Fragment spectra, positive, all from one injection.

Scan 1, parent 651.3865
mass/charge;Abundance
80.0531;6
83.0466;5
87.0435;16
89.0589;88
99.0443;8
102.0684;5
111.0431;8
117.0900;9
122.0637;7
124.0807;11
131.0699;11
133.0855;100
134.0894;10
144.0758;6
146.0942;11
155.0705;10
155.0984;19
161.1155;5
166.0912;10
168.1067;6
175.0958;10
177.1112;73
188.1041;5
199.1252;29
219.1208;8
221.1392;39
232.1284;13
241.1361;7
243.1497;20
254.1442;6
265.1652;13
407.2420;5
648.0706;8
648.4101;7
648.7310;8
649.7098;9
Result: By mass alone: 155.0705 C8H11O3+, 144.0758 C5H10N3O2+, 99.0443 C5H7O2+, 89.0589 C4H9O2+, 87.0435 C4H7O2+. Retention 4.1 min.

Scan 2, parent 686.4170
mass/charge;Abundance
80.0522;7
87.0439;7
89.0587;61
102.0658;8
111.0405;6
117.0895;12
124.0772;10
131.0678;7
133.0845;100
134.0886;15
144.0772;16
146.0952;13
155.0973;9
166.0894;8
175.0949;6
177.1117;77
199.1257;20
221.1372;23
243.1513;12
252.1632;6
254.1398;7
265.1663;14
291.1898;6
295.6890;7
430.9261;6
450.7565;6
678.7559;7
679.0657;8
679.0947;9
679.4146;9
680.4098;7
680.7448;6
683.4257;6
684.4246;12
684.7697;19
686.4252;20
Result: By mass alone: 146.0952 C10H12N+, 89.0587 C4H9O2+, 87.0439 C4H7O2+. Retention 4.2 min.

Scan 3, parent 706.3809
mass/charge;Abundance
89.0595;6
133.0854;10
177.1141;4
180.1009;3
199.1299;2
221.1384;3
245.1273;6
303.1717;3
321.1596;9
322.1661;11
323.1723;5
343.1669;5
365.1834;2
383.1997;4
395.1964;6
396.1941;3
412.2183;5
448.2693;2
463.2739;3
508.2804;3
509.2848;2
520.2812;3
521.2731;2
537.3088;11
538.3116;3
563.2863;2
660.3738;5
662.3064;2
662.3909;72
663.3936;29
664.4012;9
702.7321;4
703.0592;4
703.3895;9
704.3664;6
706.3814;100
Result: Neutral losses: CO2 to 662.3909. By mass alone: 89.0595 C4H9O2+. Retention 4.2 min.

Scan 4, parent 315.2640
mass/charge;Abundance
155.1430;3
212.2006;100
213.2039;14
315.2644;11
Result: [M+H]+ of C17H34N2O3; best candidate, uncertain: 2-[3-(decanoylamino)propyl-dimethylazaniumyl]acetate, CCCCCCCCCC(=O)NCCC[N+](C)(C)CC(=O)[O-]. Retention 4.2 min.
Peak assignments: 212.2006 = C13H26NO+; 315.2644 = C17H35N2O3+ (precursor)
Chance of each structure for C17H34N2O3 [M+H]+: 2-[3-(decanoylamino)propyl-dimethylazaniumyl]acetate, CCCCCCCCCC(=O)NCCC[N+](C)(C)CC(=O)[O-], p=0.54; none of these, p=0.46

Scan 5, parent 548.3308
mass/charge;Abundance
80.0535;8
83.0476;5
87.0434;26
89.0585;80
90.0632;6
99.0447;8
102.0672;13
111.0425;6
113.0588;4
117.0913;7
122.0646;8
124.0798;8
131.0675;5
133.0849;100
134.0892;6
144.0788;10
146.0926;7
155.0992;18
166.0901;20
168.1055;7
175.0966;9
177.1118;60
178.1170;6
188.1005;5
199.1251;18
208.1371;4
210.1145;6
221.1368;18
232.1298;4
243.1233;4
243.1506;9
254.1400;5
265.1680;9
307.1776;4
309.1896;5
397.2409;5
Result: By mass alone: 117.0913 C6H13O2+, 89.0585 C4H9O2+, 87.0434 C4H7O2+. Retention 4.2 min.

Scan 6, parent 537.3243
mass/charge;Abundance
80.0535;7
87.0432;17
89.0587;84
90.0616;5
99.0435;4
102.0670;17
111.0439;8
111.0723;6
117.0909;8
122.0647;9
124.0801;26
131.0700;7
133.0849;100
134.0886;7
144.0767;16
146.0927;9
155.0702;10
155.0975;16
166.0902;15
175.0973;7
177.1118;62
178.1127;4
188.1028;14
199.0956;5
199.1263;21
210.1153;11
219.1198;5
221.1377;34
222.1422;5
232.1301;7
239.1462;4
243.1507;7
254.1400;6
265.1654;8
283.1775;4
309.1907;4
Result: By mass alone: 155.0702 C8H11O3+, 131.0700 C6H11O3+, 117.0909 C6H13O2+, 111.0439 C6H7O2+, 89.0587 C4H9O2+, 87.0432 C4H7O2+. Retention 4.2 min.

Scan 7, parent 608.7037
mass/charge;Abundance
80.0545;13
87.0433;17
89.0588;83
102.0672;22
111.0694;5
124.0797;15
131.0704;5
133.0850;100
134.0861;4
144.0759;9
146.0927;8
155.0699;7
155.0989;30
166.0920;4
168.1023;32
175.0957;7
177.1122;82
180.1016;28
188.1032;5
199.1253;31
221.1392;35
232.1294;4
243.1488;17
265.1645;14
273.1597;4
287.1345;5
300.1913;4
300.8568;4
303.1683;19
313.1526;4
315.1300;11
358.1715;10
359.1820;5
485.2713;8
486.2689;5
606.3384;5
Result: By mass alone: 168.1023 C9H14NO2+, 144.0759 C5H10N3O2+, 89.0588 C4H9O2+, 87.0433 C4H7O2+. Retention 4.1 min.

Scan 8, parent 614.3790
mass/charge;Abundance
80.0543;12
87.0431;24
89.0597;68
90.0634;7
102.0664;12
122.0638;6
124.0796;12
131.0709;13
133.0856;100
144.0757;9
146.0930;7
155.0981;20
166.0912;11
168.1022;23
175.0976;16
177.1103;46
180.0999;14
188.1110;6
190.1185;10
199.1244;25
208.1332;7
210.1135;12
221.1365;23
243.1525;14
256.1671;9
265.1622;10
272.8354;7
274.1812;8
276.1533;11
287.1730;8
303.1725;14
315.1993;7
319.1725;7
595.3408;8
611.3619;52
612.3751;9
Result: Tentative composition C32H57NO8P+. This scan alone may not settle the call. Retention 4.1 min.
Peak assignments: 87.0431 = C4H7O2+; 168.1022 = C9H14NO2+; 175.0976 = C11H13NO+•; 208.1332 = C12H18NO2+; 256.1671 = C10H27NO4P+

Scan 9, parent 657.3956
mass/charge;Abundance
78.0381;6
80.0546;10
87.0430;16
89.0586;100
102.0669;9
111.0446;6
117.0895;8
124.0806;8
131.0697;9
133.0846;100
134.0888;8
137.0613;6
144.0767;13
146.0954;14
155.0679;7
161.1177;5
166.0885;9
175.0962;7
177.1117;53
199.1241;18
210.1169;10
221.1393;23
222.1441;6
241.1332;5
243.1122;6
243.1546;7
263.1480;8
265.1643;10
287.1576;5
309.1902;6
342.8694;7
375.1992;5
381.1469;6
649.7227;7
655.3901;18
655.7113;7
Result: By mass alone: 161.1177 C8H17O3+, 146.0954 C10H12N+, 111.0446 C6H7O2+, 89.0586 C4H9O2+, 87.0430 C4H7O2+. Retention 4.1 min.

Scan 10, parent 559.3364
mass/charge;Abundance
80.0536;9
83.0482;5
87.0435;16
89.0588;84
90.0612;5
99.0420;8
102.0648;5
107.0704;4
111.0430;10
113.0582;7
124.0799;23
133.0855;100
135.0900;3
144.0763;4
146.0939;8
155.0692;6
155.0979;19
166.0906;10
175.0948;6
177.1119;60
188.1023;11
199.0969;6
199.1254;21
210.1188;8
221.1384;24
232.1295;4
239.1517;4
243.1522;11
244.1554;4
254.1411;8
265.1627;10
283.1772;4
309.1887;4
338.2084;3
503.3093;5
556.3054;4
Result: Tentative composition C29H52O8P+. This scan alone may not settle the call. Retention 4.2 min.
Peak assignments: 83.0482 = C5H7O+; 87.0435 = C4H7O2+; 107.0704 = C4H11O3+; 111.0430 = C6H7O2+; 155.0692 = C8H11O3+; 175.0948 = C8H15O4+; 199.0969 = C10H15O4+; 503.3093 = C26H48O7P+ (C3H4O lost)

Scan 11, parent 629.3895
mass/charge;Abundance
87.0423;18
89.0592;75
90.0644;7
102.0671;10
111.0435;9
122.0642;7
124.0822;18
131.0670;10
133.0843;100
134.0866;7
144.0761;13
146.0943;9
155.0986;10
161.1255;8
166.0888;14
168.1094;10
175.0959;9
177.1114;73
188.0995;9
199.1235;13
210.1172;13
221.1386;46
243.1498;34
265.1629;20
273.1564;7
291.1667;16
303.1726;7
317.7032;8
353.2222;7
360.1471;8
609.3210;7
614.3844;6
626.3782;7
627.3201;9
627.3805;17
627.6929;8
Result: By mass alone: 144.0761 C5H10N3O2+, 89.0592 C4H9O2+. Retention 4.1 min.

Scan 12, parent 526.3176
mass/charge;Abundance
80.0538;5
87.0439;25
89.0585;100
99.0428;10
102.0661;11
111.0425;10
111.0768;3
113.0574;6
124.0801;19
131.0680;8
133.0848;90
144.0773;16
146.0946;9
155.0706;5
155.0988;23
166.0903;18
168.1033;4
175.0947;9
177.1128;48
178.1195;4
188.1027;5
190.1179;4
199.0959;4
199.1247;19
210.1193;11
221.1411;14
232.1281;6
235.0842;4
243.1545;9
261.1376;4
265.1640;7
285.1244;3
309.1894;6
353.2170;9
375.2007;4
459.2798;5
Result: By mass alone: 155.0706 C8H11O3+, 89.0585 C4H9O2+, 87.0439 C4H7O2+. Retention 4.2 min.

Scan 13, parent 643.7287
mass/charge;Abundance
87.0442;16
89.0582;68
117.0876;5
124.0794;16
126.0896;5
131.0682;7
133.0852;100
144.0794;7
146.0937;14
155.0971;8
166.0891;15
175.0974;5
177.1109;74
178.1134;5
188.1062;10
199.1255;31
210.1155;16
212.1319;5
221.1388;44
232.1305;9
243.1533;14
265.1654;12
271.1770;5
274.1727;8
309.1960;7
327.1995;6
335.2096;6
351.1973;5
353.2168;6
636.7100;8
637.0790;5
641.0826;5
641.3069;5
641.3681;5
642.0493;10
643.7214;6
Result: By mass alone: 144.0794 C10H10N+, 87.0442 C4H7O2+. Retention 4.1 min.

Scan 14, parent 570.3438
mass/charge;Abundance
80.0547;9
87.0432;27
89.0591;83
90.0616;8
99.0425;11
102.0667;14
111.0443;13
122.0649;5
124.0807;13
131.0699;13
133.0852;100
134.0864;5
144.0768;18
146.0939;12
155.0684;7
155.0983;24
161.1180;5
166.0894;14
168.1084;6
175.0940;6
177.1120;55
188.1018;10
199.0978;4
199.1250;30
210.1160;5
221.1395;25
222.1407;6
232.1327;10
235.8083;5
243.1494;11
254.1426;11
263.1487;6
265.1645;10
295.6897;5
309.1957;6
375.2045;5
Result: By mass alone: 111.0443 C6H7O2+, 89.0591 C4H9O2+, 87.0432 C4H7O2+. Retention 4.2 min.

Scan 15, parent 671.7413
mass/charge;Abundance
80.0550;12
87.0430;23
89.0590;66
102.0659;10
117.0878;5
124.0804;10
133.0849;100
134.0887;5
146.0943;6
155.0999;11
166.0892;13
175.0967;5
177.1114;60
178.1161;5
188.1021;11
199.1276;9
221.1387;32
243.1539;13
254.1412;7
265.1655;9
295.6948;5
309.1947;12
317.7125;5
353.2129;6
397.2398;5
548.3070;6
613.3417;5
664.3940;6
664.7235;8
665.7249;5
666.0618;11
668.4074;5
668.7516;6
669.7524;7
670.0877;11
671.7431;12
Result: By mass alone: 89.0590 C4H9O2+, 87.0430 C4H7O2+. Retention 4.2 min.

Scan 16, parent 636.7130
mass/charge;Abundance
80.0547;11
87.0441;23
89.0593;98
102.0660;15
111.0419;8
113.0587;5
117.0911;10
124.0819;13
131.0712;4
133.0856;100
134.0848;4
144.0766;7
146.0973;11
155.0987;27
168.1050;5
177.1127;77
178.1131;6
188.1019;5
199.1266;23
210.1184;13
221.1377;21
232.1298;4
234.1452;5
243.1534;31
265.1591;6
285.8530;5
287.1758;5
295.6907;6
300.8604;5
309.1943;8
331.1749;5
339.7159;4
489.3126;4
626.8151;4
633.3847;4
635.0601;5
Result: By mass alone: 117.0911 C6H13O2+, 89.0593 C4H9O2+, 87.0441 C4H7O2+. Retention 4.1 min.

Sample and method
Organism or sample type: Homo sapiens
Instrument: maXis
Study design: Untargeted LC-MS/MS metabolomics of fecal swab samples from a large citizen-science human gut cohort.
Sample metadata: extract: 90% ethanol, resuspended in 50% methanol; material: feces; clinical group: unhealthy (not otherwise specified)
Study: AmericanGut3K dataset
